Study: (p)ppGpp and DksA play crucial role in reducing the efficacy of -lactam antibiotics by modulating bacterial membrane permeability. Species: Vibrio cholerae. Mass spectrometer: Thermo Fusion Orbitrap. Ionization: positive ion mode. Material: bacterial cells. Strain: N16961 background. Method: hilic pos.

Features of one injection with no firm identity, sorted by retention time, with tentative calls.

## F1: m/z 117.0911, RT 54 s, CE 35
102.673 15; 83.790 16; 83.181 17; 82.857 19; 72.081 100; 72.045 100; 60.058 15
Tentative composition C6H13O2+. May be an in-source fragment. Much of the strong signal is not assigned to this ion.

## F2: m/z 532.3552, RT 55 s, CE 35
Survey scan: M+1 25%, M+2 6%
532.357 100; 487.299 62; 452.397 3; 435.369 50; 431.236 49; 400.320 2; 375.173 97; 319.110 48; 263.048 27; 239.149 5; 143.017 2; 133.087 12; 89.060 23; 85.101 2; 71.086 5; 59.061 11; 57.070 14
Mass differences fit C2H7N to 487.299.

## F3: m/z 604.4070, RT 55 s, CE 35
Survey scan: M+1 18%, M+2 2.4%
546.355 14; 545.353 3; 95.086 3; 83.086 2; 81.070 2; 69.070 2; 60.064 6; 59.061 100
Unassigned.

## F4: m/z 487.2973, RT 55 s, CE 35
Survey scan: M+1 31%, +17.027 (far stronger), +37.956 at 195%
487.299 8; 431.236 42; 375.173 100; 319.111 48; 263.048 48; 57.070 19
Tentatively CC(C)(C)c1cc2c(c(C(C)(C)C)c1)OP(=O)(O)Oc1c(cc(C(C)(C)C)cc1C(C)(C)C)C2 (C29H43O4P, [M+H]+). Likely class: Organic phosphoric acids and derivatives. Estimated probability 0.54.
Peaks:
- 57.070 = C4H9+
- 263.048 = C13H12O4P+
- 319.111 = C17H20O4P+ loss of C12H24
- 375.173 = C21H28O4P+ loss of C8H16
- 431.236 = C25H36O4P+ loss of C4H8
- 487.299 = C29H44O4P+ (precursor)
Chance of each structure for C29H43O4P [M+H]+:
- CC(C)(C)c1cc2c(c(C(C)(C)C)c1)OP(=O)(O)Oc1c(cc(C(C)(C)C)cc1C(C)(C)C)C2: 0.54
- CC(C)(C)c1ccc2c(C(C)(C)C)c1Cc1c(C(C)(C)C)ccc(c1C(C)(C)C)OP(=O)(O)O2: 0.04
- COP1(=O)Oc2c(cc(C(C)(C)C)cc2C(C)(C)C)-c2cc(C(C)(C)C)cc(C(C)(C)C)c2O1: 0.04
- CC(C)(C)c1cc2c(c(C(C)(C)C)c1)Cc1c(cc(C(C)(C)C)cc1C(C)(C)C)OP(=O)(O)O2: 0.04
- something else: 0.34

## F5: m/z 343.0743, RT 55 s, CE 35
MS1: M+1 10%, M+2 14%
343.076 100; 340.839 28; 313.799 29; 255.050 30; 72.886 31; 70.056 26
Likely inorganic or metal-containing ion. Estimated probability 0.65.

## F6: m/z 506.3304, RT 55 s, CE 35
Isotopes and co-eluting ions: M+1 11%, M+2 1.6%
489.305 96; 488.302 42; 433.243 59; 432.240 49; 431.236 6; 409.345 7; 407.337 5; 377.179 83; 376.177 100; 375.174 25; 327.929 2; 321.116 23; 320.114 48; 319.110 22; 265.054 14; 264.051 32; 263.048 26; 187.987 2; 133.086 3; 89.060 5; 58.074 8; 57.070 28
Tentative composition C29H47NO4P+. The selected precursor is its M+2 isotope peak.

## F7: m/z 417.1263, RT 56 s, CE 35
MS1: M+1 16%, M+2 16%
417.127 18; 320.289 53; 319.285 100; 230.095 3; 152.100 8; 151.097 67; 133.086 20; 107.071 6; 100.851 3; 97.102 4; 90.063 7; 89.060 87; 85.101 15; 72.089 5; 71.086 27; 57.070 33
No annotation.

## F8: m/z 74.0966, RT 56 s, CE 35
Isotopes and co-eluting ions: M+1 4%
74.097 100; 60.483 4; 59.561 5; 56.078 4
Tentative composition C4H12N+. May be an in-source fragment.

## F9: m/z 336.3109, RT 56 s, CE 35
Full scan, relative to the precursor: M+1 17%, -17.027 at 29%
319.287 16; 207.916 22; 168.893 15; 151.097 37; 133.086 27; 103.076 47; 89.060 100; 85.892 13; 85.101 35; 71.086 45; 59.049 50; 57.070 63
Likely Triethylene Glycol Monododecyl Ether, CCCCCCCCCCCCOCCOCCOCCO or a close isomer (C18H38O4, [M+NH4]+). Likely class: Organooxygen compounds. Estimated probability 0.79.
Peaks:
- 57.070 = C4H9+
- 59.049 = C3H7O+
- 71.086 = C5H11+
- 85.101 = C6H13+
- 103.076 = C5H11O2+
- 151.097 = C6H15O4+ loss of C12H27N
Chance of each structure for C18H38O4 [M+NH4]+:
- Triethylene Glycol Monododecyl Ether, CCCCCCCCCCCCOCCOCCOCCO: 0.79
- something else: 0.21

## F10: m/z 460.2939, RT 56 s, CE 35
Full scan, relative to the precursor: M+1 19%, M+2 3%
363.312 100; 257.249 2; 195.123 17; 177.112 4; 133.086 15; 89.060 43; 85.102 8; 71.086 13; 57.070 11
Likely CCCCCCCCCCCCOCCOCCOCCOCCOS(=O)(=O)O or a close isomer (C20H42O8S, [M+NH4]+). Likely class: Organic sulfuric acids and derivatives. Estimated probability 0.74.
Peaks:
- 57.070 = C4H9+
- 71.086 = C5H11+
- 85.102 = C6H13+
- 89.060 = C4H9O2+
- 133.086 = C6H13O3+
- 177.112 = C8H17O4+
- 195.123 = C8H19O5+
- 363.312 = C20H43O5+ loss of H3NO3S
Chance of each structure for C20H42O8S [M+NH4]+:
- CCCCCCCCCCCCOCCOCCOCCOCCOS(=O)(=O)O: 0.74
- something else: 0.26

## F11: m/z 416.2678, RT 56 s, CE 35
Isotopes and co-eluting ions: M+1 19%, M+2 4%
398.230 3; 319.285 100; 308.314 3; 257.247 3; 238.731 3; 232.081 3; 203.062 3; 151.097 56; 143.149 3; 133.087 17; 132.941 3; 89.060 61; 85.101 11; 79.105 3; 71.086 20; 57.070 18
[M+NH4]+ of C18H38O7S; a weak lead is 2-[2-(2-dodecoxyethoxy)ethoxy]ethyl hydrogen sulfate, CCCCCCCCCCCCOCCOCCOCCOS(=O)(=O)O or something close to it. Likely class: Organic sulfuric acids and derivatives. Estimated probability 0.68.
Peaks:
- 57.070 = C4H9+
- 71.086 = C5H11+
- 85.101 = C6H13+
- 89.060 = C4H9O2+
- 133.087 = C6H13O3+
- 151.097 = C6H15O4+
- 319.285 = C18H39O4+ loss of H3NO3S
Chance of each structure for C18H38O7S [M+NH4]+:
- 2-[2-(2-dodecoxyethoxy)ethoxy]ethyl hydrogen sulfate, CCCCCCCCCCCCOCCOCCOCCOS(=O)(=O)O: 0.68
- something else: 0.32

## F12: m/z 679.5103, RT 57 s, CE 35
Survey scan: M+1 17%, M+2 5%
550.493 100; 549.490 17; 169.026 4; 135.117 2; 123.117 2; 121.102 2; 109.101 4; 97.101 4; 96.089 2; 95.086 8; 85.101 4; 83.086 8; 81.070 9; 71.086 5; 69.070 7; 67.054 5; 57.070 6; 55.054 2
Composition C36H73NO8P+; not identified further. The selected precursor is its M+1 isotope peak.

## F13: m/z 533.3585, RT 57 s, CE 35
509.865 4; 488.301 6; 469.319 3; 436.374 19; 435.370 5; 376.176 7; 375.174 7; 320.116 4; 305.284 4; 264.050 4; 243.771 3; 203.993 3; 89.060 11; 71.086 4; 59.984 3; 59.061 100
No confident match or formula. The spectrum may be mixed.

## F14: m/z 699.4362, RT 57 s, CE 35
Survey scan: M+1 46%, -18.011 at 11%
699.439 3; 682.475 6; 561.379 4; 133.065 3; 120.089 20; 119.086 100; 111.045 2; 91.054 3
[M+K]+ of C36H69O8P; a weak lead is CCCCCCC=CCCCCCCCC(=O)OC(COC(=O)CCCCCCCCCCCCCCC)COP(=O)(O)OC or something close to it. Likely class: Glycerophospholipids. Another ion of the same compound would help confirm this. Estimated probability 0.61.
Peaks:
- 119.086 = C9H11+
- 699.439 = C36H69KO8P+ (precursor)

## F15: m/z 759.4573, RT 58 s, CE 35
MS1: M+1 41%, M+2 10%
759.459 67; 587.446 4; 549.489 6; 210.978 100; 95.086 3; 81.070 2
Tentative composition C38H73KO10P+.
Peaks:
- 210.978 = C3H9KO6P+
- 549.489 = C35H65O4+
- 759.459 = C38H73KO10P+ (precursor)

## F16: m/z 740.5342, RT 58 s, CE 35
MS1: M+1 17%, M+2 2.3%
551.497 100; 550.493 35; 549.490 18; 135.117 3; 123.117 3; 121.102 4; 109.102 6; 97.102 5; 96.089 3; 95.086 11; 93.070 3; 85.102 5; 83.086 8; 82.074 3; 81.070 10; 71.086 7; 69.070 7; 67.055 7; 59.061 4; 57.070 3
Tentative composition C38H77NO10P+.

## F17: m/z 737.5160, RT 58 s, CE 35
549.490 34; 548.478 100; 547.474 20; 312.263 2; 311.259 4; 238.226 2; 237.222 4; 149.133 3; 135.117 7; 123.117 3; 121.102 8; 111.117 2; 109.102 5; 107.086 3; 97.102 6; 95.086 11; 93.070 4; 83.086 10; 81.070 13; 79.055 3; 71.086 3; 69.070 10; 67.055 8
Composition C38H75NO10P+; not identified further. The selected precursor is its M+1 isotope peak.

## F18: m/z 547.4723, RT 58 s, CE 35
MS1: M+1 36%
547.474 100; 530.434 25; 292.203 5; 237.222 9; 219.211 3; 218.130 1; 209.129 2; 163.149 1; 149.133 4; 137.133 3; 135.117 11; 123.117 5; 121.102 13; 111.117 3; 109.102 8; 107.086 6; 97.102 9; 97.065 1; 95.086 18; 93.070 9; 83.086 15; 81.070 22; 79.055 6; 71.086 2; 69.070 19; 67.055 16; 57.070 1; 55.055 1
Tentative composition C35H63O4+. Estimated probability 0.70.
Peaks:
- 55.055 = C4H7+
- 57.070 = C4H9+
- 67.055 = C5H7+
- 69.070 = C5H9+
- 71.086 = C5H11+
- 79.055 = C6H7+
- 81.070 = C6H9+
- 83.086 = C6H11+
- 93.070 = C7H9+
- 95.086 = C7H11+
- 97.065 = C6H9O+
- 97.102 = C7H13+
- 107.086 = C8H11+
- 109.102 = C8H13+
- 111.117 = C8H15+
- 121.102 = C9H13+
- 123.117 = C9H15+
- 135.117 = C10H15+
- 137.133 = C10H17+
- 149.133 = C11H17+
- 163.149 = C12H19+
- 219.211 = C16H27+
- 237.222 = C16H29O+
- 547.474 = C35H63O4+ (precursor)

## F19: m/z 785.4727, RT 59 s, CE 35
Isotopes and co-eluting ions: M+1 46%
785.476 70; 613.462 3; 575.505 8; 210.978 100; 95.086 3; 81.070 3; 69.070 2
Tentative composition C40H75KO10P+.
Peaks:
- 210.978 = C3H9KO6P+
- 575.505 = C37H67O4+
- 785.476 = C40H75KO10P+ (precursor)
